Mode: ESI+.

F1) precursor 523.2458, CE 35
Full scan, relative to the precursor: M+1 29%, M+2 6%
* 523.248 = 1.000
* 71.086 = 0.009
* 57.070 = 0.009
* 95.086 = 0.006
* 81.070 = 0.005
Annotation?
Tentatively CCCc1ccc(C2OC(C(O)CO)C3OC(c4ccc(CCC)cc4)OC(CCC)C3O2)cc1 (C29H40O6, [M+K]+). This ion alone may not settle the call. Confidence 0.58. RT = 1.1 min.
Peak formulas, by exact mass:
57.070: C4H9+
71.086: C5H11+
81.070: C6H9+
95.086: C7H11+
523.248: C29H40KO6+ precursor

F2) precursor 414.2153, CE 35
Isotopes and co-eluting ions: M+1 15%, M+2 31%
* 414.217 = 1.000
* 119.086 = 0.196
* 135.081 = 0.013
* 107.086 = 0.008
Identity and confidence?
Tentatively CC(C)(C)C(=O)Nc1cc(NC(=O)C(C)(C)C)cc(NC(=O)C(C)(C)C)c1 (C21H33N3O3, [M+K]+). Likely class: Benzene and substituted derivatives. This ion alone may not settle the call. Confidence 0.61. RT = 1.1 min.
Peak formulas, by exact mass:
107.086: C8H11+
119.086: C9H11+
135.081: C9H11O+
414.217: C21H33KN3O3+ precursor

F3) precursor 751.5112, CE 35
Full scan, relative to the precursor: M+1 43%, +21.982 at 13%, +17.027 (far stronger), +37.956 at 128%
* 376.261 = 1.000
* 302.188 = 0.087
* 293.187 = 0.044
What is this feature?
Ion formula probably C42H67N6O6+. Likely class: Benzene and substituted derivatives. Confidence 0.81. RT = 1.1 min.
Peak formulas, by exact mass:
293.187: C16H25N2O3+
302.188: C17H24N3O2+
376.261: C21H34N3O3+

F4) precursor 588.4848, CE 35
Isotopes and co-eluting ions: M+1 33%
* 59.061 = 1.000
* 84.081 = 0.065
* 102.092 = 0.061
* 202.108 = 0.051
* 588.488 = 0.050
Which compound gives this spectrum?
Ion formula probably C34H62N5O3+. This ion alone may not settle the call. Confidence 0.79. RT = 1.0 min.
Peak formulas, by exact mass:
59.061: C2H7N2+
84.081: C5H10N+
102.092: C5H12NO+
588.488: C34H62N5O3+ precursor

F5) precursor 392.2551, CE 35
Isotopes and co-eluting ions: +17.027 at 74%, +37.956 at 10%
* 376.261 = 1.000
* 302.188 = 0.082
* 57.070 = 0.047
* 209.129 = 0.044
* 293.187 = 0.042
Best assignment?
Ion formula probably C21H34N3O4+. RT = 1.1 min

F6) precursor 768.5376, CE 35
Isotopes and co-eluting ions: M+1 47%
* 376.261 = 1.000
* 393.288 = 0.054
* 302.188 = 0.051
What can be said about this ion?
Tentatively CC(C)(C)C(=O)Nc1cc(NC(=O)C(C)(C)C)cc(NC(=O)C(C)(C)C)c1 (C21H33N3O3, [2M+NH4]+). Likely class: Benzene and substituted derivatives. This ion alone may not settle the call. Confidence 0.55. RT = 1.1 min.
Peak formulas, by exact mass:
302.188: C17H24N3O2+
376.261: C21H34N3O3+
393.288: C21H37N4O3+

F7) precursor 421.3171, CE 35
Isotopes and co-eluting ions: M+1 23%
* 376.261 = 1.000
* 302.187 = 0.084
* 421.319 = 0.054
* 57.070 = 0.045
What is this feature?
Precursor loses C2H7N to 376.261. Ranked ion formulas (unconfirmed): C23H41N4O3+, score 0.69. If right, neutral C23H40N4O3, [M+H]+. Assuming C23H41N4O3+: fragments: 376.261 C21H34N3O3+, 57.070 C4H9+. RT = 1.1 min

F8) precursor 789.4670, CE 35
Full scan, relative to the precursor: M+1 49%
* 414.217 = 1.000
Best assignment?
Ion formula probably C42H66KN6O6+. This ion alone may not settle the call. Confidence 0.78. RT = 1.1 min.
Peak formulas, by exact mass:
414.217: C21H33KN3O3+

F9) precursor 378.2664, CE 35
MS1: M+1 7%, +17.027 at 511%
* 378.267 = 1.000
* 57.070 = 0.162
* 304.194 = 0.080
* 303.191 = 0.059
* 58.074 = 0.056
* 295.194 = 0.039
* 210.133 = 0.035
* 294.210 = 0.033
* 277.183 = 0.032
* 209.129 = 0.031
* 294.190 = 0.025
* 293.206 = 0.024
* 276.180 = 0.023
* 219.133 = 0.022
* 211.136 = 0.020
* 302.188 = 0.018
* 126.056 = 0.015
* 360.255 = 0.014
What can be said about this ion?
Tentatively CC(C)(C)C(=O)Nc1cc(NC(=O)C(C)(C)C)cc(NC(=O)C(C)(C)C)c1 (C21H33N3O3, [M+H]+). The selected precursor is its M+2 isotope peak. Confidence 0.63. RT = 1.1 min

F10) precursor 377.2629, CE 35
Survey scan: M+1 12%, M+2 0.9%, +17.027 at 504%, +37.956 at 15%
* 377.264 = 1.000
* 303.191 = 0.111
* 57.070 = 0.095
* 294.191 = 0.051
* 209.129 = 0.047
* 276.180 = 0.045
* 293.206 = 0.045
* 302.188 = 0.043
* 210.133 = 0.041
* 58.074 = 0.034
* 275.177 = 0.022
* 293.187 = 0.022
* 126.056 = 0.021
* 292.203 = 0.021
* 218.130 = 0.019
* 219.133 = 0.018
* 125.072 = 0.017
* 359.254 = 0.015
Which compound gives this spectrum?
Ion formula C21H34N3O3+; adduct and structure open. The selected precursor is its M+1 isotope peak. RT = 1.1 min

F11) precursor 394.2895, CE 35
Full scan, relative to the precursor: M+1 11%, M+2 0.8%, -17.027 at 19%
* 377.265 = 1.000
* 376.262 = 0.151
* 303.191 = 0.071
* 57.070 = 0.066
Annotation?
Ion formula probably C21H37N4O3+. The selected precursor is its M+1 isotope peak. RT = 1.1 min

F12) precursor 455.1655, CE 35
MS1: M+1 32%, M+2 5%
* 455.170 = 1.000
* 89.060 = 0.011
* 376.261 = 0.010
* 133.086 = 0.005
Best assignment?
Ion formula probably C24H30KO6+. The selected precursor is its M+2 isotope peak. Confidence 0.50. RT = 1.1 min

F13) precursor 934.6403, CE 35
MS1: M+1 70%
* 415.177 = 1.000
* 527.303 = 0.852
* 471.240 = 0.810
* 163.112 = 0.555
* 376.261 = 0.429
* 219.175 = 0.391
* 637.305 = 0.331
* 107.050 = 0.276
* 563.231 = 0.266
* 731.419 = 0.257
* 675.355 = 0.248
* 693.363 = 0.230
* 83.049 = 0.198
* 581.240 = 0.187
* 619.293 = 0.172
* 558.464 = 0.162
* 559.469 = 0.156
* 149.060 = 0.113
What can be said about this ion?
[M+NH4]+ of C56H84O10, probably CC(C)(C)c1cc(CCC(=O)OCC(CO)(COC(=O)CCc2cc(C(C)(C)C)c(O)c(C(C)(C)C)c2)COC(=O)CCc2cc(C(C)(C)C)c(O)c(C(C)(C)C)c2)cc(C(C)(C)C)c1O. Confidence 0.72. RT = 1.0 min.
Structure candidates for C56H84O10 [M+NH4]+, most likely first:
CC(C)(C)c1cc(CCC(=O)OCC(CO)(COC(=O)CCc2cc(C(C)(C)C)c(O)c(C(C)(C)C)c2)COC(=O)CCc2cc(C(C)(C)C)c(O)c(C(C)(C)C)c2)cc(C(C)(C)C)c1O (0.72)
none of these (0.28)
Peak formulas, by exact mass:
83.049: C5H7O+
107.050: C7H7O+ hydroxybenzyl
149.060: C9H9O2+
163.112: C11H15O+
219.175: C15H23O+ (*Cc1cc(C(C)(C)C)c(O)c(C(C)(C)C)c1)
415.177: C23H27O7+
471.240: C27H35O7+
527.303: C31H43O7+
581.240: C32H37O10+
637.305: C36H45O10+

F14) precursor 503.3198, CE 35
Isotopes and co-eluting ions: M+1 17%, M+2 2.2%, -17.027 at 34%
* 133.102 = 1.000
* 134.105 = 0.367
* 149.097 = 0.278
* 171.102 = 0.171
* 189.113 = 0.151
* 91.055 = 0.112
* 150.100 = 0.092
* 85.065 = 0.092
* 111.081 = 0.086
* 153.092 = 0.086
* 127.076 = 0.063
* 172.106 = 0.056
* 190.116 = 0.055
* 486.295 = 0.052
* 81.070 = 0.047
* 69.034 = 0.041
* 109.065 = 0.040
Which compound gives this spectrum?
[M+NH4]+ of C29H40O6, probably CCCc1ccc(C2OC(C(O)CO)C3OC(c4ccc(CCC)cc4)OC(CCC)C3O2)cc1. Likely class: Benzene and substituted derivatives. The selected precursor is its M+1 isotope peak. Confidence 0.75. RT = 1.1 min

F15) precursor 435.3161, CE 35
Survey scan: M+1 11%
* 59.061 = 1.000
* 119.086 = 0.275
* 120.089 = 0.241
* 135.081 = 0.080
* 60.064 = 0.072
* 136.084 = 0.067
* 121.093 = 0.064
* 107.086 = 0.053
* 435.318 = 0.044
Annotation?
Unassigned. RT = 1.1 min

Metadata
Species: Vibrio cholerae
Mass spectrometer: Thermo Fusion Orbitrap
Method: hilic pos
Material: bacterial cells
Strain: N16961 background
This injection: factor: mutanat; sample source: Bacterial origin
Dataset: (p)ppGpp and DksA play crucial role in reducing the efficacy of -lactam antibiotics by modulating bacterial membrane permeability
